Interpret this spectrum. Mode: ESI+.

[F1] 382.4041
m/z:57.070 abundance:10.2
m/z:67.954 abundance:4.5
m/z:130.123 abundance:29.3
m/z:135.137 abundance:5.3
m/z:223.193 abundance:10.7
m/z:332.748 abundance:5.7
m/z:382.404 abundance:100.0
Ion formula probably C25H52NO+. Estimated probability 0.53. RT 415 s.
Ranked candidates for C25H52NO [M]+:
  2,4,6-trimethyl-4-octadecylmorpholin-4-ium, CCCCCCCCCCCCCCCCCC[N+]1(C)CC(C)OC(C)C1: 0.13
  not listed: 0.87
Peaks:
  57.070 C4H9+
  130.123 C7H16NO+
  382.404 precursor

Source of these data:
Sample origin: Pseudomonas donghuensis
Instrument: Q Exactive HF
Study design: Non-targeted metabolomics compares Pseudomonas donghuensis SVBP6 wild type with a mutant strain, sampled at different growth phases, to find a fungistatic metabolite. Medium-only controls and blanks are included.
Sample metadata: strain: SVBP6
Project: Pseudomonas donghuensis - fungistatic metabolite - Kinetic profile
Keywords: Natural compounds, rhizobacteria, Membrane protein
MassIVE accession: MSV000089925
